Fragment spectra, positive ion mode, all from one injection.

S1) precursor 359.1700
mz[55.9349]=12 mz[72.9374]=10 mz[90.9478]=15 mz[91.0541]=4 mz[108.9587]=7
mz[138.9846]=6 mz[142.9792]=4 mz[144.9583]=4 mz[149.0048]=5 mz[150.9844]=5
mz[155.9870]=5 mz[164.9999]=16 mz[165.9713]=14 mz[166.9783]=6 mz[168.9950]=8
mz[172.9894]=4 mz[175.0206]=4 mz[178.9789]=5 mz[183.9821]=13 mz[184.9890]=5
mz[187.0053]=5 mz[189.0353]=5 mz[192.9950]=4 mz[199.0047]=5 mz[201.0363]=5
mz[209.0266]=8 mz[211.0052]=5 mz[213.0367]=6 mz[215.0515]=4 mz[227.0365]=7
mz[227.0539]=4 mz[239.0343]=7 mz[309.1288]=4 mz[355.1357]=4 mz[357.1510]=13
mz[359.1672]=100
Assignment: Likely iron adduct ion: FeC17H35O2S+. (p = 0.85). RT 7.7 min.

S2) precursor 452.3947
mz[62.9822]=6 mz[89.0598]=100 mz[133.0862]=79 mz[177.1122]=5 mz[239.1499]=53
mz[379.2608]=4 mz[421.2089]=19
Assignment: [M+NH4]+ of C24H50O6; probably CCCCCCCCCCCCCCOCCOCCOCCOCCOCCO or a near isomer. Likely class: Organooxygen compounds. (p = 0.73). RT 7.7 min.
Chance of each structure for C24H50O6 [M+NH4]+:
CCCCCCCCCCCCCCOCCOCCOCCOCCOCCO 0.73
other 0.27
Annotated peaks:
239.1499 = C10H23O6+

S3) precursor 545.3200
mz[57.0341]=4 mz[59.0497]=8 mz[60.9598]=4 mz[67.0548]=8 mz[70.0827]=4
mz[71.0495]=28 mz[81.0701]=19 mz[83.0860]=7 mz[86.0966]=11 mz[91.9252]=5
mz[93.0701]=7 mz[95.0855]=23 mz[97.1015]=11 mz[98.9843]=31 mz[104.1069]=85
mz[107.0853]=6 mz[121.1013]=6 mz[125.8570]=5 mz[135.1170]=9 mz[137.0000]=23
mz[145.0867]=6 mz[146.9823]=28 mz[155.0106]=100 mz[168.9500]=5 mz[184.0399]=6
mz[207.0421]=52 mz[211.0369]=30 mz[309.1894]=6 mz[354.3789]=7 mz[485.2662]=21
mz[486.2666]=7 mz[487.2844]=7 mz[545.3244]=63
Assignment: Small ions: 145.0867 C7H13O3+, 135.1170 C10H15+, 121.1013 C9H13+, 107.0853 C8H11+, 104.1069 C5H14NO+, 97.1015 C7H13+, 95.0855 C7H11+, 93.0701 C7H9+, 86.0966 C5H12N+, 83.0860 C6H11+, 81.0701 C6H9+, 71.0495 C4H7O+, 67.0548 C5H7+, 59.0497 C3H7O+. RT 7.7 min.

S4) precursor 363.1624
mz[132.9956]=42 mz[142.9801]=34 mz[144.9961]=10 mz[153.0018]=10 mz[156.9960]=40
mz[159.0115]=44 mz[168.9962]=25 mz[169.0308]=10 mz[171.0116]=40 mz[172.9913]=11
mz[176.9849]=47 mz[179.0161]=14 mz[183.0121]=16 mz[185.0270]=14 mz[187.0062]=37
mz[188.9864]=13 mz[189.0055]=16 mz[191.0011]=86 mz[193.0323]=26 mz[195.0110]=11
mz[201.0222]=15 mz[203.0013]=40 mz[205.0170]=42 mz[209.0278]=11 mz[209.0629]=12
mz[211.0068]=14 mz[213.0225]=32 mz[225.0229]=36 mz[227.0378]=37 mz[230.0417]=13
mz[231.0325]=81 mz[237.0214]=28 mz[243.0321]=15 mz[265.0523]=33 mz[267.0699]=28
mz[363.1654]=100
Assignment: Candidate ion formulas, none certain: C20H25ClFN2O+ 0.22. RT 7.7 min.

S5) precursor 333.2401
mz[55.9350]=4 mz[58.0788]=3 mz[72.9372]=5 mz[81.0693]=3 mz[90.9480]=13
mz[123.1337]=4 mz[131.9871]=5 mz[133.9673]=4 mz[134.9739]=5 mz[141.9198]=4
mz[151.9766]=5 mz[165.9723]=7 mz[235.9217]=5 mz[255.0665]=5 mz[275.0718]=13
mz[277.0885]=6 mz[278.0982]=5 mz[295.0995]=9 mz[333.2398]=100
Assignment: Composition C19H34NaO3+; not identified further. Another ion of the same compound would help confirm this. RT 7.7 min.

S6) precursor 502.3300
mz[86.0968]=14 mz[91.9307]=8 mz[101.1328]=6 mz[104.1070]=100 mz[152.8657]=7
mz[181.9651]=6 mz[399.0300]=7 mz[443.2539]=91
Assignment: Likely formula C24H50NO6P ([M+Na]+, ion C24H50NNaO6P+). Likely class: Glycerophospholipids. (p = 0.98). RT 7.7 min.
Annotated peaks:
86.0968 = C5H12N+
101.1328 = C7H17+
104.1070 = C5H14NO+
443.2539 = C21H41NaO6P+ (loss of C3H9N)

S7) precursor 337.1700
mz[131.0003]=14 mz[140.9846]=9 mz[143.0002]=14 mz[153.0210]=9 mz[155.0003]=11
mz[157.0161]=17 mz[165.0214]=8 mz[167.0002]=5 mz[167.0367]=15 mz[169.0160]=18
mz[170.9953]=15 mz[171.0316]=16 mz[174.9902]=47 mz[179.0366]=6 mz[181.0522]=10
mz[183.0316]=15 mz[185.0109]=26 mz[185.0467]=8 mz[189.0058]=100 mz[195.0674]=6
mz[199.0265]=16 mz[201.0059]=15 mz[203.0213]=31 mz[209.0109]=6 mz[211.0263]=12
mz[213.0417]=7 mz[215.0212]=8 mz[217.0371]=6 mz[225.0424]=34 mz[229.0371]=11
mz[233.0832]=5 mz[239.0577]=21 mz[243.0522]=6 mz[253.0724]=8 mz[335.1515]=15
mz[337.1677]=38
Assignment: Likely nickel adduct ion: NiC15H35O2S+. (p = 0.66). RT 7.8 min.

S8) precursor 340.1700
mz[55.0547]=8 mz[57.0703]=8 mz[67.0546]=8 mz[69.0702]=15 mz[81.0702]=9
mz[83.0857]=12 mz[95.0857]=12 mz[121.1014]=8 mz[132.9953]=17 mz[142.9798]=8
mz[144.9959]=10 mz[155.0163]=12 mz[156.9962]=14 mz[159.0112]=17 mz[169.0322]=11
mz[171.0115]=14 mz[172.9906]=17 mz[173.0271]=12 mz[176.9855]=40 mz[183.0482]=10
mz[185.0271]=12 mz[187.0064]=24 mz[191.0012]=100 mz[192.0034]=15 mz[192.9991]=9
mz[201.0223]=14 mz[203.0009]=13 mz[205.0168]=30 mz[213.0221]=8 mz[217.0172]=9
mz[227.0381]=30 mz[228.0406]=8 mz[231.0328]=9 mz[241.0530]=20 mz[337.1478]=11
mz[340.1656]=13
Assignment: Small ions: 121.1014 C9H13+, 95.0857 C7H11+, 83.0857 C6H11+, 81.0702 C6H9+, 69.0702 C5H9+, 67.0546 C5H7+, 57.0703 C4H9+, 55.0547 C4H7+. RT 7.8 min.

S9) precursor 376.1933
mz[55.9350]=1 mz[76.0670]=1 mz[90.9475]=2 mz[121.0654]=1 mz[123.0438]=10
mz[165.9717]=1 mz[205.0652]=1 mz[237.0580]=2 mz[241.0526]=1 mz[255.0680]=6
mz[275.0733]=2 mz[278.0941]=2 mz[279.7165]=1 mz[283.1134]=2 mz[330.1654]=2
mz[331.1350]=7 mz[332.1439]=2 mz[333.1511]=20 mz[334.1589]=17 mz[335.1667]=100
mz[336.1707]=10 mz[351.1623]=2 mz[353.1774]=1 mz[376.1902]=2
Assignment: Candidate ion formulas, none certain: C21H30NO3S+ 0.16. RT 7.8 min.

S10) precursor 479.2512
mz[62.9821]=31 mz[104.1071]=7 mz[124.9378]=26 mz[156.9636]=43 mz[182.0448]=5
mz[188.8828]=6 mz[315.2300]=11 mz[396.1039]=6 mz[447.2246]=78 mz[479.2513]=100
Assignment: Precursor loses CH4O to 447.2246. Small ions: 104.1071 C5H14NO+. RT 7.8 min.

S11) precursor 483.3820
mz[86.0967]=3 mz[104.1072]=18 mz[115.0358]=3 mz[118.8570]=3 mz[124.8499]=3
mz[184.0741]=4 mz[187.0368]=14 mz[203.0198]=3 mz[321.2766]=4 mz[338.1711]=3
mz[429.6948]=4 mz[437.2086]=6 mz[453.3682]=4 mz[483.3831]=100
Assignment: Small ions: 104.1072 C5H14NO+, 86.0967 C5H12N+. RT 7.8 min.

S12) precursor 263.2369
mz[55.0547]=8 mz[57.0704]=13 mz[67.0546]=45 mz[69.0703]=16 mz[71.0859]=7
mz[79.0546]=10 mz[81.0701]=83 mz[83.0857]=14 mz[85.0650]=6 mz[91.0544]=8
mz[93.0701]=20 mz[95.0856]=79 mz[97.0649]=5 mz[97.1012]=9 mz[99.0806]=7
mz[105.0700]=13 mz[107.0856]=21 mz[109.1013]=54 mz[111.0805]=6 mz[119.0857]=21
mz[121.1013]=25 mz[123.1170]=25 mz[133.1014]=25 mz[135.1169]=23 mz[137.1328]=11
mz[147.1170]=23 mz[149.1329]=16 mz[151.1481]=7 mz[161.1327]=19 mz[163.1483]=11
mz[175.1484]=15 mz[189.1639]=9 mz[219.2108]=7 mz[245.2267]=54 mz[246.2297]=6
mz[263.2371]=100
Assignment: Composition C18H31O+; not identified further. Likely class: Fatty Acyls. (p = 1.00). RT 7.8 min.
Annotated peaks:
55.0547 = C4H7+
57.0704 = C4H9+
67.0546 = C5H7+
69.0703 = C5H9+
71.0859 = C5H11+
79.0546 = C6H7+
81.0701 = C6H9+
83.0857 = C6H11+
85.0650 = C5H9O+
91.0544 = C7H7+
93.0701 = C7H9+
95.0856 = C7H11+
97.0649 = C6H9O+
97.1012 = C7H13+
99.0806 = C6H11O+
105.0700 = C8H9+
107.0856 = C8H11+
109.1013 = C8H13+
111.0805 = C7H11O+
119.0857 = C9H11+
121.1013 = C9H13+
123.1170 = C9H15+
133.1014 = C10H13+
135.1169 = C10H15+
137.1328 = C10H17+
147.1170 = C11H15+
149.1329 = C11H17+
151.1481 = C11H19+
161.1327 = C12H17+
163.1483 = C12H19+
175.1484 = C13H19+ (loss of C5H12O)
189.1639 = C14H21+ (loss of C4H10O)
219.2108 = C16H27+ (loss of C2H4O)
245.2267 = C18H29+ (loss of H2O)
263.2371 = C18H31O+ precursor

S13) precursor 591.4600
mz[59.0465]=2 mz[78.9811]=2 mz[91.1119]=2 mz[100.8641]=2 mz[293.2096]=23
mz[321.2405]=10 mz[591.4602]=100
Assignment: Best ion formula, uncertain: C34H64NaO6+. A better scan would help confirm this. (p = 0.73). RT 7.9 min.
Chance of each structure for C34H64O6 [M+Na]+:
4,7-di(nonanoyloxy)heptyl nonanoate, CCCCCCCCC(=O)OCCCC(CCCOC(=O)CCCCCCCC)OC(=O)CCCCCCCC 0.10
other 0.90
Annotated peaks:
293.2096 = C16H30NaO3+
321.2405 = C18H34NaO3+
591.4602 = C34H64NaO6+ precursor

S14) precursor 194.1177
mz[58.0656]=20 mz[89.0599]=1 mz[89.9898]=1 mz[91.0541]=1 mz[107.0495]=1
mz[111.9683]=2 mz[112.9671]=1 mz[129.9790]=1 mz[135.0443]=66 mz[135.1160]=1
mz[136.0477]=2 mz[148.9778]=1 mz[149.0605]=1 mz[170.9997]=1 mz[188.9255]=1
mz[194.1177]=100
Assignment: Tentatively (4-carboxyphenyl)methyl-trimethylazanium, C[N+](C)(C)Cc1ccc(C(=O)O)cc1 (C11H16NO2, [M]+). (p = 0.58). RT 8.0 min.
Chance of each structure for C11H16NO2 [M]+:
(4-carboxyphenyl)methyl-trimethylazanium, C[N+](C)(C)Cc1ccc(C(=O)O)cc1 0.58
(3-carboxyphenyl)methyl-trimethylazanium, C[N+](C)(C)Cc1cccc(C(=O)O)c1 0.06
other 0.36
Annotated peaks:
58.0656 = C3H8N+
135.0443 = C8H7O2+ (loss of C3H9N)
194.1177 = C11H16NO2+ precursor

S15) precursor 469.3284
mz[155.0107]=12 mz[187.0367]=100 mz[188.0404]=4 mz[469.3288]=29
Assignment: Best ion formula, uncertain: C28H46NaO4+. A better scan would help confirm this. (p = 0.69). RT 8.0 min.
Annotated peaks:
187.0367 = C9H8NaO3+
469.3288 = C28H46NaO4+ precursor

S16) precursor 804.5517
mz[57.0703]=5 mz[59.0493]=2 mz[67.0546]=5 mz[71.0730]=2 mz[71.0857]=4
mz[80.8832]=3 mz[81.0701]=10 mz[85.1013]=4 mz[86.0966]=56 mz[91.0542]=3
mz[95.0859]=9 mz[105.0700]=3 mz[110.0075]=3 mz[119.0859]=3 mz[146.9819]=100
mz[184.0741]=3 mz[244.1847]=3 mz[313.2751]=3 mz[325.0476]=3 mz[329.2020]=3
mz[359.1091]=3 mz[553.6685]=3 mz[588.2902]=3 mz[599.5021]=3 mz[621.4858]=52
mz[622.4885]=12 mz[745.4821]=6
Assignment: Tentatively the lipid PC 36:4 (C44H80NO8P, [M+Na]+). (p = 0.58). RT 8.0 min.
Annotated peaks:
57.0703 = C4H9+
67.0546 = C5H7+
81.0701 = C6H9+
85.1013 = C6H13+
86.0966 = C5H12N+
95.0859 = C7H11+
146.9819 = C2H5NaO4P+
745.4821 = C41H71NaO8P+ (loss of C3H9N)

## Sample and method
Organism: Mus musculus
Acquired on: Q Exactive
Sample metadata: material: caecum; extract: methanol-water (1:1); method: reverse phase C18, positive ESI, Q Exactive
Project: ABX 3D Mouse Plates 1-16
